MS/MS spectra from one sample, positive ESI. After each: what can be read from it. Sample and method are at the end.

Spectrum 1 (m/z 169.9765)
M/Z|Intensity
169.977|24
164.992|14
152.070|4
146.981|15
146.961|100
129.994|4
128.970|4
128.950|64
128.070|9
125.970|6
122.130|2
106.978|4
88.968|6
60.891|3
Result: Likely inorganic or metal-containing ion. Estimated probability 0.80. Retention time: 889 s.

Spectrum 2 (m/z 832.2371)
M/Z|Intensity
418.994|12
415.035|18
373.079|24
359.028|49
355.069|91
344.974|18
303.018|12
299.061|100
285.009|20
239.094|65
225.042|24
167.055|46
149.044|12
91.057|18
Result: Likely siloxane background ion. Estimated probability 0.95. Retention time: 860 s.

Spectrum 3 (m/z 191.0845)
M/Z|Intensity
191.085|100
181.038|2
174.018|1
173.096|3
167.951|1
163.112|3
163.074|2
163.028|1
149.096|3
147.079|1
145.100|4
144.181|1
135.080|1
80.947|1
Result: Unknown. Retention time: 378 s.

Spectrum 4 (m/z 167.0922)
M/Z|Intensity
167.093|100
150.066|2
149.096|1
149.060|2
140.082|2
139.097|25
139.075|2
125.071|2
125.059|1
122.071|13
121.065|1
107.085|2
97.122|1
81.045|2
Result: [M+H]+ of C7H10N4O; best candidate, uncertain: 4-amino-5-formamidomethyl-2-methylpyrimidine, Cc1ncc(CNC=O)c(N)n1. Class: Diazines. Estimated probability 0.62. Retention time: 642 s.
Peaks:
- m/z 81.045 C4H5N2+ loss of C3H6N2O
- m/z 122.071 C6H8N3+ loss of CH3NO
- m/z 125.071 C6H9N2O+ loss of CH2N2
- m/z 139.097 C6H11N4+ loss of CO
- m/z 140.082 C6H10N3O+ loss of HCN
- m/z 150.066 C7H8N3O+ loss of NH3
- m/z 167.093 C7H11N4O+ precursor
Ranked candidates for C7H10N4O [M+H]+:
- 4-amino-5-formamidomethyl-2-methylpyrimidine, Cc1ncc(CNC=O)c(N)n1: 0.62
- not listed: 0.38

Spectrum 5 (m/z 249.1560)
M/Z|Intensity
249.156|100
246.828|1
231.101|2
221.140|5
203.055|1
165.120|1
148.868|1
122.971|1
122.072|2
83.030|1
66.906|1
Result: Ion formula C12H22N2NaO2+; adduct and structure open. This ion alone may not settle the call. Retention time: 735 s.

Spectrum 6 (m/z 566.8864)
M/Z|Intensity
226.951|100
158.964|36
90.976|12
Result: Likely inorganic or metal-containing ion. Estimated probability 0.80. Retention time: 879 s.

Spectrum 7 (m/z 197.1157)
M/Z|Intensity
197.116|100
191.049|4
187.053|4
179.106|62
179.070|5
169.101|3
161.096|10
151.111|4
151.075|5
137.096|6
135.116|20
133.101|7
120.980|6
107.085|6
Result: [M+H]+ of C11H16O3, probably Loliolide, CC1(C)CC(O)CC2(C)OC(=O)C=C12. Class: Benzofurans. Estimated probability 0.86. Retention time: 446 s.
Peaks:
- m/z 107.085 C8H11+ loss of C3H6O3
- m/z 133.101 C10H13+ loss of CH2O2 + H2O
- m/z 135.116 C10H15+ loss of CH2O3
- m/z 137.096 C9H13O+ loss of C2H4O2
- m/z 151.075 C9H11O2+ loss of C2H6O
- m/z 151.111 C10H15O+ loss of CH2O2
- m/z 161.096 C11H13O+ loss of 2 H2O
- m/z 179.106 C11H15O2+ loss of H2O
- m/z 197.116 C11H17O3+ precursor
Ranked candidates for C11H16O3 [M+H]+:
- Loliolide, CC1(C)CC(O)CC2(C)OC(=O)C=C12: 0.86
- not listed: 0.14

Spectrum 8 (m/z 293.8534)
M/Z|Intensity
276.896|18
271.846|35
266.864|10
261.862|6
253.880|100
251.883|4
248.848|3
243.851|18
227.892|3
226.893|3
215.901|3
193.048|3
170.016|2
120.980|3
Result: Likely inorganic or metal-containing ion. Estimated probability 0.80. Retention time: 908 s.

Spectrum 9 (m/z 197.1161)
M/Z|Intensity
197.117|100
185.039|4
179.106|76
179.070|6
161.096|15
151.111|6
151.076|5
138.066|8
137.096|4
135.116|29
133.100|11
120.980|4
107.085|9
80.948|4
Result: [M+H]+ of C11H16O3, probably Loliolide, CC1(C)CC(O)CC2(C)OC(=O)C=C12. Class: Benzofurans. Estimated probability 0.85. Retention time: 490 s.
Peaks:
- m/z 107.085 C8H11+ loss of C3H6O3
- m/z 133.100 C10H13+ loss of CH2O2 + H2O
- m/z 135.116 C10H15+ loss of CH2O3
- m/z 137.096 C9H13O+ loss of C2H4O2
- m/z 151.076 C9H11O2+ loss of C2H6O
- m/z 151.111 C10H15O+ loss of CH2O2
- m/z 161.096 C11H13O+ loss of 2 H2O
- m/z 179.106 C11H15O2+ loss of H2O
- m/z 197.117 C11H17O3+ precursor
Ranked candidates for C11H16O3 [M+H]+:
- Loliolide, CC1(C)CC(O)CC2(C)OC(=O)C=C12: 0.85
- not listed: 0.15

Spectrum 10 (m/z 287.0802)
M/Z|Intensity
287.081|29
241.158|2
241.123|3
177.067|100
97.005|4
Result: Formula candidates: C9H21O6P2+ (score 0.09, explains 51%). Retention time: 662 s.

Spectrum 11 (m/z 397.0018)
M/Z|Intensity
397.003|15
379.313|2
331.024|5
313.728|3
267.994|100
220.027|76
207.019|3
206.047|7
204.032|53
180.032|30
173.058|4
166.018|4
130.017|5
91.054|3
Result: Likely formula C14H10Cl2N6O2S ([M+H]+, ion C14H11Cl2N6O2S+). Class: Benzene and substituted derivatives. Estimated probability 0.76. Retention time: 397 s.
Peaks:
- m/z 180.032 C8H7ClN3+
- m/z 206.047 C10H9ClN3+
- m/z 220.027 C10H7ClN3O+
- m/z 267.994 C10H7ClN3O2S+
- m/z 331.024 C14H9Cl2N6+ loss of H2O2S
- m/z 397.003 C14H11Cl2N6O2S+ precursor

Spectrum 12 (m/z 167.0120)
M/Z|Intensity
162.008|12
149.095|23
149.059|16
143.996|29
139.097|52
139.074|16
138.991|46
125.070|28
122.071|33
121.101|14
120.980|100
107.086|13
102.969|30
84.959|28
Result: Unassigned. Retention time: 349 s.

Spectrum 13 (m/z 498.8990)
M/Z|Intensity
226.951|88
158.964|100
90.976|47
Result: Probably not a sample metabolite as such: salt cluster ion, C7H3O10F6Na6+. Estimated probability 0.96. Retention time: 879 s.

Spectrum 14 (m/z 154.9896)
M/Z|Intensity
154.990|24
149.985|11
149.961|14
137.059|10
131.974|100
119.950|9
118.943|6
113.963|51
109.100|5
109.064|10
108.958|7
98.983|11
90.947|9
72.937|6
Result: Likely inorganic or metal-containing ion. Estimated probability 0.80. Retention time: 926 s.

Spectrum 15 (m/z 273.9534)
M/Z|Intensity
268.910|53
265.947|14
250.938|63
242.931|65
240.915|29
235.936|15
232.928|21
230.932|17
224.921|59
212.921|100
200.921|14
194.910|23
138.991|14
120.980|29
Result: Likely inorganic or metal-containing ion. Estimated probability 0.80. Retention time: 885 s.

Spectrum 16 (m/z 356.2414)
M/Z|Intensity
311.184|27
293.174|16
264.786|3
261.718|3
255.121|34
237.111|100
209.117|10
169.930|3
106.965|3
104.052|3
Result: Tentative composition C19H34NO5+. The call may need more than this one scan. Retention time: 518 s.

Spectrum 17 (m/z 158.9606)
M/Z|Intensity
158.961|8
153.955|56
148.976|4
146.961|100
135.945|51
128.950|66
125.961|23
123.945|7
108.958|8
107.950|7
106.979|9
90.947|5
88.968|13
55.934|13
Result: Likely inorganic or metal-containing ion. Estimated probability 0.80. Retention time: 451 s.

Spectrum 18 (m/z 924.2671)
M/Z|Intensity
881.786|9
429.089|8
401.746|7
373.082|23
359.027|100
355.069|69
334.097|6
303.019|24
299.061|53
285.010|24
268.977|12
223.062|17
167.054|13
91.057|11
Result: Likely siloxane background ion. Estimated probability 0.95. Retention time: 870 s.

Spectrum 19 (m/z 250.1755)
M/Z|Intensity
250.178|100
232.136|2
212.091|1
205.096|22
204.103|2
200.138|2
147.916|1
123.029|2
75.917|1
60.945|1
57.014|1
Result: Ion formula C13H25NNaO2+; adduct and structure open. This ion alone may not settle the call. Retention time: 459 s.

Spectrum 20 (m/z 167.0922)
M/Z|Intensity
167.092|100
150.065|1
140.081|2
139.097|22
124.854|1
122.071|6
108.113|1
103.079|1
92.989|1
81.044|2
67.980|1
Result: [M+H]+ of C7H10N4O; best candidate, uncertain: 4-amino-5-formamidomethyl-2-methylpyrimidine, Cc1ncc(CNC=O)c(N)n1. Estimated probability 0.52. Retention time: 718 s.
Peaks:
- m/z 81.044 C4H5N2+ loss of C3H6N2O
- m/z 122.071 C6H8N3+ loss of CH3NO
- m/z 139.097 C6H11N4+ loss of CO
- m/z 140.081 C6H10N3O+ loss of HCN
- m/z 150.065 C7H8N3O+ loss of NH3
- m/z 167.092 C7H11N4O+ precursor
Ranked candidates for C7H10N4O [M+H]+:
- 4-amino-5-formamidomethyl-2-methylpyrimidine, Cc1ncc(CNC=O)c(N)n1: 0.52
- not listed: 0.48

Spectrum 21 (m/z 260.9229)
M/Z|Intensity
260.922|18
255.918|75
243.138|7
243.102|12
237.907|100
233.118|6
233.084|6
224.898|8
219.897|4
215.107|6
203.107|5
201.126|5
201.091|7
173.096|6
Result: Likely inorganic or metal-containing ion. Estimated probability 0.80. Retention time: 912 s.

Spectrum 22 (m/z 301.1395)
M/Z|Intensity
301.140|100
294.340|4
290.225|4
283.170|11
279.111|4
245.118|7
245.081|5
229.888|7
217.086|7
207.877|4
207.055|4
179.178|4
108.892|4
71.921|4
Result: Ion formula C16H22NaO4+; adduct and structure open. This ion alone may not settle the call. Retention time: 635 s.

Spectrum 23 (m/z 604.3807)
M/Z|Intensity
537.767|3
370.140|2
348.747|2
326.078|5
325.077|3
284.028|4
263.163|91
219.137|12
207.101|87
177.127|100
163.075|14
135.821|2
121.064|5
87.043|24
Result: [M+NH4]+ of C34H50O8, probably Cc1cc(CCC(=O)OCCOCCOCCOC(=O)CCc2cc(C)c(O)c(C(C)(C)C)c2)cc(C(C)(C)C)c1O. Class: Benzene and substituted derivatives. Estimated probability 0.83. Retention time: 745 s.
Peaks:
- m/z 87.043 C4H7O2+
- m/z 121.064 C8H9O+
- m/z 163.075 C10H11O2+
- m/z 177.127 C12H17O+ from *Cc1cc(C)c(O)c(C(C)(C)C)c1
- m/z 207.101 C12H15O3+
- m/z 219.137 C14H19O2+ from *C(=O)CCc1cc(C)c(O)c(C(C)(C)C)c1
- m/z 263.163 C16H23O3+ from *CCOC(=O)CCc1cc(C)c(O)c(C(C)(C)C)c1
Ranked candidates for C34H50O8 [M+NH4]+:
- Cc1cc(CCC(=O)OCCOCCOCCOC(=O)CCc2cc(C)c(O)c(C(C)(C)C)c2)cc(C(C)(C)C)c1O: 0.83
- not listed: 0.17

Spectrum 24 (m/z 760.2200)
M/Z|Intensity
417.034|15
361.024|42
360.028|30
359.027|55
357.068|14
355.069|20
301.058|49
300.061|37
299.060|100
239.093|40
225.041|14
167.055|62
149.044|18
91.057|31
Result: Likely siloxane background ion. Estimated probability 0.95. Retention time: 758 s.

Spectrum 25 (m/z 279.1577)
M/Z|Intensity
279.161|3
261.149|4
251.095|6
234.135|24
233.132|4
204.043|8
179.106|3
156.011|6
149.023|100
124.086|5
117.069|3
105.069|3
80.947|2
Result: Likely formula C16H22O4 ([M+H]+, ion C16H23O4+). Class: Benzene and substituted derivatives. Estimated probability 0.82. Retention time: 634 s.
Peaks:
- m/z 149.023 C8H5O3+
- m/z 279.161 C16H23O4+ precursor
Ranked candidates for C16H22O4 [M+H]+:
- Octyl hydrogen phthalate, CCCCCCCCOC(=O)c1ccccc1C(=O)O: 0.09
- Diisobutyl phthalate, CC(C)COC(=O)c1ccccc1C(=O)OCC(C)C: 0.05
- MEHP, CCCCC(CC)COC(=O)c1ccccc1C(=O)O: 0.04
- Dibutyl phthalate, CCCCOC(=O)c1ccccc1C(=O)OCCCC: 0.04
- not listed: 0.78

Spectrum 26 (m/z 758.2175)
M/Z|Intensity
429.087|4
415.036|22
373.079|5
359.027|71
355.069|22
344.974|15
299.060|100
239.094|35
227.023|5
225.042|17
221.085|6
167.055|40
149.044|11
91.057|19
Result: Likely siloxane background ion. Estimated probability 0.95. Retention time: 757 s.

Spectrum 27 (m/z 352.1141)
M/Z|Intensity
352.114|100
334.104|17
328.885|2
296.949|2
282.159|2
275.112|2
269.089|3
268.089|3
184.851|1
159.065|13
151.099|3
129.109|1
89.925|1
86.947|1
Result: Tentative composition C18H19NNaO5+. Estimated probability 0.55. Retention time: 558 s.
Peaks:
- m/z 151.099 C9H13NO+•
- m/z 159.065 C7H11O4+
- m/z 334.104 C18H17NNaO4+ loss of H2O
- m/z 352.114 C18H19NNaO5+ precursor

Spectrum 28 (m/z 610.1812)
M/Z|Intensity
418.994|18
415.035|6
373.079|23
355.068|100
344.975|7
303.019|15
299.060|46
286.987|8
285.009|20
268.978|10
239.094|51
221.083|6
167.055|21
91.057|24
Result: Likely siloxane background ion. Estimated probability 0.95. Retention time: 758 s.

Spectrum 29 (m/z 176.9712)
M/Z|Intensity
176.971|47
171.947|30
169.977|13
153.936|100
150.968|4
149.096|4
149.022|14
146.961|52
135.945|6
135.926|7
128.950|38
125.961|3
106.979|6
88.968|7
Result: Likely inorganic or metal-containing ion. Estimated probability 0.80. Retention time: 893 s.

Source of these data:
Mass spectrometer: LTQ Orbitrap Elite
Run type: pooled QC
Title: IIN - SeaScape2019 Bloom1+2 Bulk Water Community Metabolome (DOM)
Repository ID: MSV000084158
